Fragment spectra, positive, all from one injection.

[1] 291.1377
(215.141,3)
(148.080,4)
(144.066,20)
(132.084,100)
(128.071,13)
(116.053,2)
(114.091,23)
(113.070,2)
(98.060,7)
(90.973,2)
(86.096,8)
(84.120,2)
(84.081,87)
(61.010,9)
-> Ion formula probably C12H23N2O4S+. (p = 0.61). RT 201 s.
Annotated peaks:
  m/z 148.080 C6H14NOS+
  m/z 144.066 C6H10NO3+
  m/z 132.084 C6H14NS+
  m/z 128.071 C6H10NO2+
  m/z 114.091 C6H12NO+
  m/z 98.060 C5H8NO+
  m/z 86.096 C5H12N+
  m/z 84.081 C5H10N+
  m/z 61.010 C2H5S+

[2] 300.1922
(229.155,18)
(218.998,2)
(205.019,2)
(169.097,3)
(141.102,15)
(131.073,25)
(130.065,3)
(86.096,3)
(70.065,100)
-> Tentatively Ala-Pro-Ile, CCC(C)C(NC(=O)C1CCCN1C(=O)C(C)N)C(=O)O or a related isomer (C14H25N3O4, [M+H]+). (p = 0.50). RT 163 s.
Possible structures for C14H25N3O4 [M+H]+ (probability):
  Ala-Pro-Ile, CCC(C)C(NC(=O)C1CCCN1C(=O)C(C)N)C(=O)O 14%
  Ala-Pro-Leu, CC(C)CC(NC(=O)C1CCCN1C(=O)C(C)N)C(=O)O 8%
  something else 78%
Annotated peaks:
  m/z 229.155 C11H21N2O3+ (C3H5NO lost)
  m/z 141.102 C7H13N2O+
  m/z 131.073 C9H9N+•
  m/z 70.065 C4H8N+

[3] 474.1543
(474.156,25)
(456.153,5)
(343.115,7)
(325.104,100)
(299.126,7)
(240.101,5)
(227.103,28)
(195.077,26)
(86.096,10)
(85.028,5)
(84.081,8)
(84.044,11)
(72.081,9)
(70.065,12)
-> Small ions: 86.096 C5H12N+, 85.028 C4H5O2+, 84.081 C5H10N+, 84.044 C4H6NO+, 72.081 C4H10N+, 70.065 C4H8N+. Ranked ion formulas (unconfirmed): C19H28N3O9S+ (81% of fragment height). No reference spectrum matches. RT 150 s.

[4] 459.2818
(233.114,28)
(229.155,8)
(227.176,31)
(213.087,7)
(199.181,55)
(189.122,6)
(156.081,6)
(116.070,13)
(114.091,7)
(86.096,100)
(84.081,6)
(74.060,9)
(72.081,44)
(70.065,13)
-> Likely formula C21H38N4O7 ([M+H]+, ion C21H39N4O7+). (p = 0.86). RT 193 s.
Annotated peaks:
  m/z 229.155 C11H21N2O3+
  m/z 213.087 C9H13N2O4+
  m/z 199.181 C11H23N2O+
  m/z 189.122 C8H17N2O3+
  m/z 156.081 C11H10N+
  m/z 116.070 C5H10NO2+
  m/z 114.091 C6H12NO+
  m/z 86.096 C5H12N+
  m/z 84.081 C5H10N+
  m/z 74.060 C3H8NO+
  m/z 72.081 C4H10N+
  m/z 70.065 C4H8N+

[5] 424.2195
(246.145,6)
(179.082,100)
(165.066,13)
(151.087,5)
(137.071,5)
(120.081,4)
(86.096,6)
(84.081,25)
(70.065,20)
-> Small ions: 137.071 C7H9N2O+, 86.096 C5H12N+, 84.081 C5H10N+, 70.065 C4H8N+. Often a marker: 84.081 (lysine or pipecolate immonium), 70.065 (proline immonium); isomers are possible. Ranked ion formulas (unconfirmed): C19H30N5O6+ (100% of fragment height). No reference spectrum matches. RT 163 s.

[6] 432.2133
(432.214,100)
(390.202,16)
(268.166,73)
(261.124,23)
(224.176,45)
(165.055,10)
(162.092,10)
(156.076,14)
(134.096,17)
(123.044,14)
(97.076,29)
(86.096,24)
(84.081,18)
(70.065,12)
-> Neutral losses: C2H2O to 390.202. Ranked ion formulas (unconfirmed): C22H30N3O6+ (93% of fragment height). If right, neutral C22H29N3O6, [M+H]+. Under C22H30N3O6+: fragments: 390.202 C20H28N3O5+, 268.166 C13H22N3O3+, 261.124 C14H17N2O3+, 224.176 C12H22N3O+, 165.055 C9H9O3+, 162.092 C10H12NO+, 156.076 C6H10N3O2+, 134.096 C9H12N+, 123.044 C7H7O2+, 97.076 C5H9N2+, 86.096 C5H12N+, 84.081 C5H10N+, 70.065 C4H8N+. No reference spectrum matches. RT 169 s.

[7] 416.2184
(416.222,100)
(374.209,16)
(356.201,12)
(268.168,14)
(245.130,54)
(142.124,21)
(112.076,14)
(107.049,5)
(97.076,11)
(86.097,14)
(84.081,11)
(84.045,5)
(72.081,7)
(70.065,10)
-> Small ions: 112.076 C6H10NO+, 107.049 C7H7O+, 97.076 C5H9N2+, 86.097 C5H12N+, 84.081 C5H10N+, 84.045 C4H6NO+, 72.081 C4H10N+, 70.065 C4H8N+. Often a marker: 86.097 (leucine or isoleucine immonium), 84.081 (lysine or pipecolate immonium), 70.065 (proline immonium); isomers are possible. Formula: undetermined. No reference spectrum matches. RT 222 s.

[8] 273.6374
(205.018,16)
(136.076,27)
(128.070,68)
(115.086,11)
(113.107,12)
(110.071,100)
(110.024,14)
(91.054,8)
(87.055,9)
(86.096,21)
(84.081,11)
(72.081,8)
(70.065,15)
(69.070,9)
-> Small ions: 72.081 C4H10N+, 70.065 C4H8N+, 69.070 C5H9+. Often a marker: 70.065 (proline immonium); isomers are possible. Formula: undetermined. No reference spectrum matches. RT 151 s.

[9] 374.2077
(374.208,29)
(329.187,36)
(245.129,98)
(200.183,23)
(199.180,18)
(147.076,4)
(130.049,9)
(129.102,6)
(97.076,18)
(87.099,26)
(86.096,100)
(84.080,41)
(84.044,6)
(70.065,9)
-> Ion formula probably C20H28N3O4+. (p = 0.51). RT 180 s.
Annotated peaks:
  m/z 374.208 C20H28N3O4+ precursor
  m/z 329.187 C19H25N2O3+ (CH3NO lost)
  m/z 245.129 C14H17N2O2+
  m/z 199.180 C11H23N2O+
  m/z 130.049 C5H8NO3+
  m/z 129.102 C6H13N2O+
  m/z 97.076 C5H9N2+
  m/z 86.096 C5H12N+
  m/z 84.080 C5H10N+
  m/z 84.044 C4H6NO+
  m/z 70.065 C4H8N+

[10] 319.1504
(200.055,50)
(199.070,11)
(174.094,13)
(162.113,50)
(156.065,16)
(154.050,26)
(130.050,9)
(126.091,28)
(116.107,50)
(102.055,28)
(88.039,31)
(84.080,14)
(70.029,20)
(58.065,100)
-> Ion formula probably C13H23N2O7+. Class: Carboxylic acids and derivatives. (p = 0.66). RT 193 s.
Annotated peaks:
  m/z 200.055 C8H10NO5+
  m/z 199.070 C8H11N2O4+
  m/z 162.113 C7H16NO3+
  m/z 156.065 C7H10NO3+
  m/z 154.050 C7H8NO3+
  m/z 130.050 C5H8NO3+
  m/z 126.091 C7H12NO+
  m/z 116.107 C6H14NO+
  m/z 102.055 C4H8NO2+
  m/z 88.039 C3H6NO2+
  m/z 84.080 C5H10N+
  m/z 70.029 C3H4NO+
  m/z 58.065 C3H8N+

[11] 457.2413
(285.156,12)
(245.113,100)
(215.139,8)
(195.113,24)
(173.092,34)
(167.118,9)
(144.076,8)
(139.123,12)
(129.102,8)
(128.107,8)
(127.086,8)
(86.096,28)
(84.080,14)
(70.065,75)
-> Small ions: 173.092 C7H13N2O3+, 167.118 C9H15N2O+, 144.076 C5H10N3O2+, 139.123 C8H15N2+, 129.102 C6H13N2O+, 128.107 C7H14NO+, 127.086 C6H11N2O+, 86.096 C5H12N+, 84.080 C5H10N+, 70.065 C4H8N+. Often a marker: 86.096 (leucine or isoleucine immonium), 70.065 (proline immonium); isomers are possible. Ranked ion formulas (unconfirmed): C19H33N6O7+ (100% of fragment height). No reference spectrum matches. RT 158 s.

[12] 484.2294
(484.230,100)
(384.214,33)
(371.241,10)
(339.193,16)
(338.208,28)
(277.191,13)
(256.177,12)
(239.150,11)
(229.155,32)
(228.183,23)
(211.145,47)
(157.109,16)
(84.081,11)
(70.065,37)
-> Small ions: 84.081 C5H10N+, 70.065 C4H8N+. Often a marker: 84.081 (lysine or pipecolate immonium), 70.065 (proline immonium); isomers are possible. Formula: undetermined. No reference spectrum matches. RT 178 s.

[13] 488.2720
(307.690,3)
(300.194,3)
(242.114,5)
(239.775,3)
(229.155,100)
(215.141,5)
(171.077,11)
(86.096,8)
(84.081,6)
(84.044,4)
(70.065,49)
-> Small ions: 171.077 C7H11N2O3+, 86.096 C5H12N+, 84.081 C5H10N+, 70.065 C4H8N+. Often a marker: 70.065 (proline immonium); isomers are possible. Formula: undetermined. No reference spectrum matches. RT 178 s.

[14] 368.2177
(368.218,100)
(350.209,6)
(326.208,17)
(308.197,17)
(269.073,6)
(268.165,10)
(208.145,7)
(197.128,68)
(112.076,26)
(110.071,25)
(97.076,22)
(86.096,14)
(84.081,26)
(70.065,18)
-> Ion formula probably C18H30N3O5+. (p = 0.80). RT 152 s.
Annotated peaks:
  m/z 368.218 C18H30N3O5+ precursor
  m/z 326.208 C16H28N3O4+ (C2H2O lost)
  m/z 308.197 C16H26N3O3+ (C2H4O2 lost)
  m/z 268.165 C13H22N3O3+
  m/z 208.145 C11H18N3O+
  m/z 197.128 C10H17N2O2+
  m/z 112.076 C6H10NO+
  m/z 110.071 C5H8N3+
  m/z 97.076 C5H9N2+
  m/z 86.096 C5H12N+
  m/z 84.081 C5H10N+
  m/z 70.065 C4H8N+

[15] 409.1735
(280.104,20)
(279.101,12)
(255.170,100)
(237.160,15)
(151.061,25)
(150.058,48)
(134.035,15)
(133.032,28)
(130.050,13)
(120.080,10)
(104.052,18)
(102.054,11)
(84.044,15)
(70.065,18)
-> Small ions: 151.061 C6H7N4O+, 130.050 C5H8NO3+, 120.080 C8H10N+, 102.054 C4H8NO2+, 84.044 C4H6NO+, 70.065 C4H8N+. Often a marker: 84.044 (glutamate or glutamine fragment), 70.065 (proline immonium); isomers are possible. Formula: undetermined. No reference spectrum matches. RT 152 s.

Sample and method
Source: Amycolatopsis japonicum
Instrument: Orbitrap ID-X
Preparation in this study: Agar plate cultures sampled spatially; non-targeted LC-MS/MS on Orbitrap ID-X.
Genotype: EDDS gene deletion mutant
Setting: agar plate
Dataset: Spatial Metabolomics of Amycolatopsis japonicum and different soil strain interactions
